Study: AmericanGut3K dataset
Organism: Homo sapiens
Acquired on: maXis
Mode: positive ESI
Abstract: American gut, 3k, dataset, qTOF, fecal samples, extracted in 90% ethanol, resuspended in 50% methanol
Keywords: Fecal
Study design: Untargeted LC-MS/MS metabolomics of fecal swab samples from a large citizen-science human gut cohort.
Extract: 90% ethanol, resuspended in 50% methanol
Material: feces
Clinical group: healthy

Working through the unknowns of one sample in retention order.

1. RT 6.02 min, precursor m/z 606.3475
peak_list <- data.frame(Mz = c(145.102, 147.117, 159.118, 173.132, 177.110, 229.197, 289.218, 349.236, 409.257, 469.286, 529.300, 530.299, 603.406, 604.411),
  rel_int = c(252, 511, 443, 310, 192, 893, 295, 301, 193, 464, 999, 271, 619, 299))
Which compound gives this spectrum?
Ion formula probably C29H52NO12+. A better scan would help confirm this.

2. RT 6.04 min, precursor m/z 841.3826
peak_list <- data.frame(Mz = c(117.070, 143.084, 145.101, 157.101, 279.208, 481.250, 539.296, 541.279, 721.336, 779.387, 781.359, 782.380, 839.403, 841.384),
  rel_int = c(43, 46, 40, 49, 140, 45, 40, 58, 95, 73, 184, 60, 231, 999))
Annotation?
Ion formula probably C41H54N8NaO10+. A better scan would help confirm this. Estimated probability 0.73.
Fragment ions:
  m/z 117.070 C9H9+
  m/z 145.101 C11H13+
  m/z 157.101 C12H13+
  m/z 779.387 C40H52N8NaO7+ (CH2O3 lost)
  m/z 781.359 C39H50N8NaO8+ (C2H4O2 lost)
  m/z 782.380 C40H53N7NaO8+ (CHNO2 lost)
  m/z 841.384 precursor

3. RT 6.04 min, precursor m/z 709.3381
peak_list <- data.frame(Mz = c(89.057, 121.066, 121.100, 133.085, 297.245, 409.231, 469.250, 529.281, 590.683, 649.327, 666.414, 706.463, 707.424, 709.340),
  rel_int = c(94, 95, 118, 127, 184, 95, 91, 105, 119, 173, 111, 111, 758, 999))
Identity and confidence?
Ion formula probably C34H54NaO14+. A better scan would help confirm this.

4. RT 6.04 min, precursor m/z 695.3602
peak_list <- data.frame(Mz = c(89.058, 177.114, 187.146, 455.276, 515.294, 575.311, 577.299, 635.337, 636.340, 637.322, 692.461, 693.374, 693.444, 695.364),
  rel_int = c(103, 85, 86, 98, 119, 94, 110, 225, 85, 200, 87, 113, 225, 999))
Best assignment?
Ion formula probably C36H55O13+. A better scan would help confirm this.

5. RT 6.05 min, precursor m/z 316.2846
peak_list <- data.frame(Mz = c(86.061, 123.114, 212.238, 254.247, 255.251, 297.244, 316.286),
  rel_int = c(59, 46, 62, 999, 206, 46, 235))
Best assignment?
Ion formula probably C18H38NO3+. Another ion of the same compound would help confirm this. Estimated probability 0.72.
Fragment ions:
  m/z 254.247 C16H32NO+ (C2H6O2 lost)
  m/z 316.286 precursor

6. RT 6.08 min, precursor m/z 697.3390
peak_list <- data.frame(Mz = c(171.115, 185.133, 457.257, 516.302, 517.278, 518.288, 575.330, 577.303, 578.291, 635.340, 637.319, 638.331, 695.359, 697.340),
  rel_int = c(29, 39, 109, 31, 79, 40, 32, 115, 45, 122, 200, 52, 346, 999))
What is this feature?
Ion formula probably C33H54NaO14+. A better scan would help confirm this. Estimated probability 0.79.
Fragment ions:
  m/z 171.115 C13H15+
  m/z 185.133 C14H17+
  m/z 457.257 C25H38NaO6+
  m/z 517.278 C27H42NaO8+
  m/z 575.330 C25H51O14+
  m/z 577.303 C31H45O10+
  m/z 635.340 C32H52NaO11+ (CH2O3 lost)
  m/z 637.319 C31H50NaO12+ (C2H4O2 lost)
  m/z 638.331 C33H50O12+•
  m/z 697.340 precursor

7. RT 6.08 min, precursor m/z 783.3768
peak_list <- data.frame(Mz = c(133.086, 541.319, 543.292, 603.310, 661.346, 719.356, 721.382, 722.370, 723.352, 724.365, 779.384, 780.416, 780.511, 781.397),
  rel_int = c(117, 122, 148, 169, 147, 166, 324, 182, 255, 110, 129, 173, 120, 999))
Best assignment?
Mass differences fit C2H4O2 to 723.352, C6H12O6 to 603.310. By mass alone: 133.086 C6H13O3+.

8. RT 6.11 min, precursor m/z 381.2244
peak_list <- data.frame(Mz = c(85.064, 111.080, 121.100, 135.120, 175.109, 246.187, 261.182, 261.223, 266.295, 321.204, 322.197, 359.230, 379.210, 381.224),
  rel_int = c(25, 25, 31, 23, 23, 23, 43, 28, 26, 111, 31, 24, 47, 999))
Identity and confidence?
Ion formula probably C19H34NaO6+.

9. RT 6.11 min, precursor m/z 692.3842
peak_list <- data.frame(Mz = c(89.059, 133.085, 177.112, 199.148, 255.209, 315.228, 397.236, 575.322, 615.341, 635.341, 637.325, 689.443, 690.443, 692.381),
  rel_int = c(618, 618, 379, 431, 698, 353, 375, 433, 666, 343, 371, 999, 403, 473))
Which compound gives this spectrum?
Ion formula probably C33H58NO14+. A better scan would help confirm this. Estimated probability 0.79.
Fragment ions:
  m/z 89.059 C4H9O2+
  m/z 133.085 C6H13O3+
  m/z 177.112 C8H17O4+
  m/z 199.148 C15H19+
  m/z 255.209 C19H27+
  m/z 575.322 C32H47O9+
  m/z 637.325 C29H51NO14+•
  m/z 692.381 precursor

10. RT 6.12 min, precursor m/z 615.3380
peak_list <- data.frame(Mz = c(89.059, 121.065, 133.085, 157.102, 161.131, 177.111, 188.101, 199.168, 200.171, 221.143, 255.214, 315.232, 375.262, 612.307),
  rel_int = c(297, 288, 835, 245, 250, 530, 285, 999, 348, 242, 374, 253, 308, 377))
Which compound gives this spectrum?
Ion formula probably C31H51O12+. A better scan would help confirm this.

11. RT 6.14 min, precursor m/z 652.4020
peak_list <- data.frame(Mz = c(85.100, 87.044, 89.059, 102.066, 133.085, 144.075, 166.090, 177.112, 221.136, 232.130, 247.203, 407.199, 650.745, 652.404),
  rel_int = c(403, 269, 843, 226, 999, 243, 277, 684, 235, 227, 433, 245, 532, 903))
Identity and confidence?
Ion formula probably C35H58NO10+. The call may need more than this one scan.

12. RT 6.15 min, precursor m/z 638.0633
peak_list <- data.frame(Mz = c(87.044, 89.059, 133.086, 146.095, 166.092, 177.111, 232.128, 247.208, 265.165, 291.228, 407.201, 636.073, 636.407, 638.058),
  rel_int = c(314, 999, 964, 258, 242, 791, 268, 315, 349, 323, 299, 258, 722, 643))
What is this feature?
By mass alone: 89.059 C4H9O2+, 87.044 C4H7O2+. Possible markers: 89.059 (polyethylene glycol unit).

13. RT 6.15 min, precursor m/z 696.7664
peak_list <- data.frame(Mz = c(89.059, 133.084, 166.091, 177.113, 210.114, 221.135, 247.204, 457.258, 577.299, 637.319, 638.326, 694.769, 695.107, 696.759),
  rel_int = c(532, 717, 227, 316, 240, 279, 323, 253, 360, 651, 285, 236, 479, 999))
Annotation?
By mass alone: 89.059 C4H9O2+. Possible markers: 89.059 (polyethylene glycol unit).

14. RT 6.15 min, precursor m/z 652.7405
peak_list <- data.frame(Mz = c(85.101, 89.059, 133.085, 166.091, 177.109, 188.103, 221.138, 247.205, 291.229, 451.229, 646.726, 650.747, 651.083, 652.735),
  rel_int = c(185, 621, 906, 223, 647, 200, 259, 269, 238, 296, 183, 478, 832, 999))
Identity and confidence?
By mass alone: 89.059 C4H9O2+, 85.101 C6H13+. Possible markers: 89.059 (polyethylene glycol unit).

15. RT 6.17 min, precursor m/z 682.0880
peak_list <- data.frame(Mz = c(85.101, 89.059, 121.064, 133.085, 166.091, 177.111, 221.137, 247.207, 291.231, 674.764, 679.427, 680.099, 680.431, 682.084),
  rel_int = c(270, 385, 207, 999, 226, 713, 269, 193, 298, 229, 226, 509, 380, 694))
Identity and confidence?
By mass alone: 89.059 C4H9O2+, 85.101 C6H13+. Possible markers: 89.059 (polyethylene glycol unit).
